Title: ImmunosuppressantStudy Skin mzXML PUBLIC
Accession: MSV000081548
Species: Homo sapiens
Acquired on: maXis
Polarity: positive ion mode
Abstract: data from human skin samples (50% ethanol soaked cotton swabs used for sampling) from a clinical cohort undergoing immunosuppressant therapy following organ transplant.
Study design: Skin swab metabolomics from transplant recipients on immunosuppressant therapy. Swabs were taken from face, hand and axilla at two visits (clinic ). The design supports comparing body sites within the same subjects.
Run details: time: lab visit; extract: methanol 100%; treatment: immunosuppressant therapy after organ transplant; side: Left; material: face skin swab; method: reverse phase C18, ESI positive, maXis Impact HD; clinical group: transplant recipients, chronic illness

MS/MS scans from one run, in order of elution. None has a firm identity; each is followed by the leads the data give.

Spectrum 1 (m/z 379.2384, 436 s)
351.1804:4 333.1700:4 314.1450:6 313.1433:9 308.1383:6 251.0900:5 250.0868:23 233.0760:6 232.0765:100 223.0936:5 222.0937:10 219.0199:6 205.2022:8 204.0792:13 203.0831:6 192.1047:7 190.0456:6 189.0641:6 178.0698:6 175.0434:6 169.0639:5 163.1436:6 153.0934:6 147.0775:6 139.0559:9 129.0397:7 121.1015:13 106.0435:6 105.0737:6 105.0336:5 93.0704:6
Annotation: Ion formula C24H31N2O2+; adduct and structure open. Much of the strong signal is not assigned to this ion.

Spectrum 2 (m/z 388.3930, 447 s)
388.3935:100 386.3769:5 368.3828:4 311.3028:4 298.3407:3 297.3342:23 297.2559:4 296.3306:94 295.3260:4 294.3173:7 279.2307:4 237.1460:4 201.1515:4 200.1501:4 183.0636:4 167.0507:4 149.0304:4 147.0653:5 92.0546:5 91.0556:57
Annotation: Ion formula C27H50N+; adduct and structure open. A better scan would help confirm this.

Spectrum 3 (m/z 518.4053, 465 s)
485.3747:2 484.3723:11 483.3680:38[C28H51O6+ (loss of H2O + NH3)] 473.3237:2 315.2867:2 314.2775:13 313.2739:52[C19H37O3+] 313.1929:2 246.1409:7 245.1399:47[C12H21O5+] 239.2348:8 228.1314:12 227.1286:100[C12H19O4+] 207.1052:2 200.1701:2 190.1176:4 189.1132:28[C9H17O4+] 183.1044:2 172.1025:2 171.1029:14[C9H15O3+] 165.0923:2 153.0911:6[C9H13O2+] 143.1071:5[C8H15O2+] 135.0812:7[C9H11O+] 126.1003:5 125.0964:35[C8H13O+] 123.0801:2 111.0839:2 109.1036:5 108.0876:2 107.0870:5[C8H11+] 97.1024:12[C7H13+] 95.0858:4[C7H11+] 85.1022:3 83.0885:3 83.0507:2
Annotation: Best ion formula, uncertain: C28H56NO7+.

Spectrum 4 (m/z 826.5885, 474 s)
826.5843:5[precursor] 824.5391:3 823.5179:5 809.5525:5 603.3750:3 522.3760:5 490.3243:3 468.3189:3 449.3182:3 427.4036:3 415.2635:3 363.1732:4 357.1754:3 313.2970:4 312.2967:27 311.2942:100[C20H39O2+] 305.2440:3 267.2720:3 259.1140:3 228.2079:4 227.2003:15[C14H27O2+] 227.1296:3 201.1320:4 199.1495:4[C15H19+] 195.1308:3 171.1373:5 170.0370:3 156.0730:4 155.0704:3 140.1172:4 137.0597:4 133.0864:6[C6H13O3+] 125.0603:4 99.0445:3 97.1013:4 89.0623:3
Annotation: Best ion formula, uncertain: C42H84NO14+. Confidence 0.54.
Possible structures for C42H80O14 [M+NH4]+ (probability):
- CCCCCCCCCCCCCCCCCC(=O)OCCOCCOCCOCCOCCOCCOCCOCCOCCOC(=O)CCCCC(=O)O: 0.15
- not listed: 0.85

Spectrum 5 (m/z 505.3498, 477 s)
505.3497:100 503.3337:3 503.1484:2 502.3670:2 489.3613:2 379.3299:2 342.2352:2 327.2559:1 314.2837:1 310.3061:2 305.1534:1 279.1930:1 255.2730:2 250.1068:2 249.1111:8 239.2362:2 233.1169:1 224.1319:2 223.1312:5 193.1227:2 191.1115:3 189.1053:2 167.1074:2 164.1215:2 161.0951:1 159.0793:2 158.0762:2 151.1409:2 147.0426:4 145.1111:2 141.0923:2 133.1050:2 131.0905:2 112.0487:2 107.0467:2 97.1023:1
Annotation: Best ion formula, uncertain: C28H50NaO6+.

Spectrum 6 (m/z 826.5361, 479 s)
824.5535:20 823.5579:15 823.5132:11 822.5347:11 794.9948:10 794.0004:16 555.3086:12[C29H48O8P+] 550.3407:12 505.3459:16[C30H50O4P+] 483.3553:17 424.3068:11[C24H42NO5+] 423.3122:11[C25H43O5+] 423.1610:10 414.2737:11 398.1993:10[C23H28NO5+] 353.2081:17[C16H34O6P+] 340.3832:11 329.1530:15[C16H26O5P+] 325.1894:11 311.2938:69 311.2523:10 293.2116:11[C18H29O3+] 281.1310:11[C15H22O3P+] 232.1301:15 228.1993:25 227.2005:100[C14H27O2+] 227.1315:15[C15H17NO+•] 199.1689:15 191.1140:11 189.0988:10 186.0995:11 185.0794:12 184.0727:15[C9H12O4+•] 171.1380:14[C10H19O2+] 131.0860:15[C10H11+] 97.0671:15
Annotation: A weak lead: PC 40:9;O, C48H78NO9P, [M+H-H2O]+. Confidence 0.66.

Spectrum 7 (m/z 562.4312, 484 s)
559.3682:6 423.2557:5 401.2903:13[C22H41O6+ (loss of C8H19NO2)] 349.2442:5 328.2556:13 327.2521:41 323.2538:5 321.2222:5 319.2302:4 310.3112:22[C20H40NO+] 309.3234:4 303.1595:5[C18H23O4+] 299.3000:5 283.2891:9 282.2794:30[C18H36NO+] 281.1374:4 271.0717:4 263.1619:17 235.1239:5 227.2001:6 204.1735:6 203.1462:6 202.1546:9 201.1488:100[C11H21O3+] 199.1708:6[C12H23O2+] 197.1357:4 197.1161:4 191.1039:5 163.1102:5 151.1177:4 145.1233:6[C8H17O2+] 130.0255:4 126.0867:4 125.0972:7[C8H13O+] 121.0988:5 113.0626:4
Annotation: Best ion formula, uncertain: C30H60NO8+. Confidence 0.54.

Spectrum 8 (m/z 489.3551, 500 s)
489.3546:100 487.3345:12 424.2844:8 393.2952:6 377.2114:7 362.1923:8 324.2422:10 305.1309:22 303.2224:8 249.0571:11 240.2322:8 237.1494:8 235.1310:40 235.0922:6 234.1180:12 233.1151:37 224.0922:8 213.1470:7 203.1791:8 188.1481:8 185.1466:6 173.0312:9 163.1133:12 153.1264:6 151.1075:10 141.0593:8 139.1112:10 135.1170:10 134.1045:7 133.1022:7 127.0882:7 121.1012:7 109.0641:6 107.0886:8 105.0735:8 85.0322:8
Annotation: Best ion formula, uncertain: C28H50NaO5+. A better scan would help confirm this.

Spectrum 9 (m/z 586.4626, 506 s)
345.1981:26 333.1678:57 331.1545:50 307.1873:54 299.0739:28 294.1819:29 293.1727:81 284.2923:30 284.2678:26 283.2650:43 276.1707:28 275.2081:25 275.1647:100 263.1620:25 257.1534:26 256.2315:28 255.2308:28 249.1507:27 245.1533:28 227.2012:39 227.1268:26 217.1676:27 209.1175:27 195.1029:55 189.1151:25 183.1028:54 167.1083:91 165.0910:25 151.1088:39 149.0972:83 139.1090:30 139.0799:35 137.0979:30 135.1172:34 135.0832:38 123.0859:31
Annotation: Fragments with one fitting formula: 167.1083 C10H15O2+, 149.0972 C10H13O+, 135.1172 C10H15+. Formula: undetermined. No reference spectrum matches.

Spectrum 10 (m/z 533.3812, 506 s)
533.3799:100[precursor] 531.3626:2 515.3762:2[C30H52NaO5+ (loss of H2O)] 344.9926:1 296.2921:1 282.2774:1 279.1582:4[C14H24NaO4+] 277.1422:3[C14H22NaO4+] 276.1282:1 275.1262:3[C14H20NaO4+] 263.1697:1 260.1385:1[C14H21NaO3+•] 251.1218:1 249.1104:6[C12H18NaO4+] 212.1203:1[C15H16O+•] 211.1238:1 211.0861:1 210.1217:1 189.1600:1 189.1284:2[C13H17O+] 167.1115:1 167.0715:1[C9H11O3+] 161.0949:1[C9H14NaO+] 160.0930:2 149.0963:2[C10H13O+] 147.1180:2[C11H15+] 147.0799:1 137.0633:2 136.0880:1[C9H12O+•] 135.0439:1[C8H7O2+] 133.0863:1 123.0814:1[C8H11O+] 121.1011:1[C9H13+] 119.0838:1 116.0981:1 95.0898:2
Annotation: Best ion formula, uncertain: C30H54NaO6+. Another ion of the same compound would help confirm this. Confidence 0.60.

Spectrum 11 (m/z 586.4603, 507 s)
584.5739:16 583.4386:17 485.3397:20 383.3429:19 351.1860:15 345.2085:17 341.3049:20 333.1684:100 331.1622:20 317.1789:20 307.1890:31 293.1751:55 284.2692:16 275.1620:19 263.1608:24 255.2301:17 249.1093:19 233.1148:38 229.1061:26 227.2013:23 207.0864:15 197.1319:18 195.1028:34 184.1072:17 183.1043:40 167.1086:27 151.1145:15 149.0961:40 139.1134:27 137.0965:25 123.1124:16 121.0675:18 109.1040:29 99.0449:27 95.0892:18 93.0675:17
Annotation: Fragments with one fitting formula: 167.1086 C10H15O2+, 139.1134 C9H15O+, 99.0449 C5H7O2+. Formula: undetermined. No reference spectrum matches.

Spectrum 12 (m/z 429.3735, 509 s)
429.3737:100[precursor] 412.3643:10 411.3640:27[C29H47O+ (loss of H2O)] 393.3536:14[C29H45+ (loss of 2 H2O)] 369.3167:5[C26H41O+ (loss of C3H8O)] 303.2712:5[C21H35O+ (loss of C8H14O)] 281.2302:7 275.2743:5[C20H35+ (loss of C9H14O2)] 271.2030:8 253.1948:8 239.1790:10 229.1571:11 215.1429:9[C15H19O+] 203.1788:5 201.1657:7[C15H21+] 199.1479:5[C15H19+] 197.1337:6[C15H17+] 189.1637:5[C14H21+] 185.1311:5 175.1138:17 173.1337:9[C13H17+] 159.1173:9[C12H15+] 157.1025:9[C12H13+] 149.0972:6[C10H13O+] 147.1177:12[C11H15+] 137.1338:6[C10H17+] 135.1187:11 133.1019:8[C10H13+] 131.0893:7 121.1022:7[C9H13+] 119.0879:6 109.1027:7[C8H13+] 107.0871:9[C8H11+] 105.0707:10[C8H9+] 95.0863:14[C7H11+] 93.0721:5
Annotation: C29H49O2+; most likely C29H48O2 as [M+H]+. No structure assigned. Class: Steroids and steroid derivatives. Confidence 0.85.
Possible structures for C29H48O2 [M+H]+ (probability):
- CCC(CCC(C)C1CCC2C3C(=O)C=C4CC(O)CCC4(C)C3CCC12C)C(C)C: 0.23
- 6alpha-hydroxystigmast-4-en-3-one, CCC(CCC(C)C1CCC2C3CC(O)C4=CC(=O)CCC4(C)C3CCC12C)C(C)C: 0.10
- CCC(CCC(C)C1CCC2C3C(C=O)=C4CC(O)CCC4(C)C3CCC12C)C(C)C: 0.05
- not listed: 0.62

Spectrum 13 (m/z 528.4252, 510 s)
511.4054:9 495.3987:9 494.3860:14[C29H52NO5+ (loss of CH6O)] 493.3882:31[C30H53O5+ (loss of H2O + NH3)] 313.2724:9 275.1278:19 227.1280:10[C12H19O4+] 210.1218:27 209.1177:100[C12H17O3+] 197.1210:9 193.1227:10[C12H17O2+] 192.1068:7 191.1071:43[C12H15O2+] 189.1185:14 183.1002:7 181.0862:9[C10H13O3+] 179.1055:8 173.1008:10 167.1066:40[C10H15O2+] 165.1275:11[C11H17O+] 163.1116:14[C11H15O+] 153.0890:8 149.0966:23[C10H13O+] 139.0785:9 125.0617:14 121.1031:13 121.0885:10 111.1210:8 109.1008:14[C8H13+] 108.1290:8 107.0845:21 105.0758:10 101.0769:8 97.0676:9 95.0872:10 79.0555:11[C6H7+]
Annotation: Best ion formula, uncertain: C30H58NO6+. Confidence 0.54.

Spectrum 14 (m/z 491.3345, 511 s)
491.3382:24[precursor] 488.3372:4 473.4003:4 451.3585:3 433.3896:6 349.2318:6 347.2201:8[C19H32NaO4+ (loss of C8H16O2)] 328.2542:6 327.2517:31[C17H36NaO4+ (loss of C10H12O2)] 326.2406:13 325.2372:100 291.2643:4 270.2441:6 242.2890:4 223.0974:5[C12H15O4+] 209.1348:4 209.1146:4[C10H18NaO3+] 196.1417:4 193.1577:4[C11H22NaO+] 189.0953:8 179.0685:4 172.0135:4 167.1019:4 161.0951:14[C9H14NaO+] 147.1200:4 147.0775:4 143.0915:4 135.0855:6 127.1143:5 126.1044:4 125.0984:37 121.0529:5 109.0691:4 106.0743:4 101.0247:4[C4H5O3+] 97.1013:4
Annotation: Best ion formula, uncertain: C27H48NaO6+.

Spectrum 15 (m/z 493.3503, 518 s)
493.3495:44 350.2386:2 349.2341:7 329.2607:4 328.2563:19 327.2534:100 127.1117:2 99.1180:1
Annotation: Best ion formula, uncertain: C27H50NaO6+.

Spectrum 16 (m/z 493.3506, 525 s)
493.3486:44[precursor] 491.3690:5 479.2245:3 401.3011:3 350.2350:3 349.2337:10 349.1852:3 328.2575:23 327.2537:100 327.1132:3 315.2828:3 309.1052:13 293.2050:3 270.3162:11 265.1035:3 253.0422:8 240.2847:4 239.1470:3 221.1554:3 199.1346:3 191.0987:3 179.1032:3 159.1220:3 152.1120:3 151.1483:5[C11H19+] 147.1259:3 145.1615:4 145.1010:3 135.1169:3 135.0798:3 133.1024:5[C10H13+] 127.1106:9 127.0747:3 119.0826:3 99.1164:3 95.0900:3
Annotation: Best ion formula, uncertain: C27H50NaO6+.
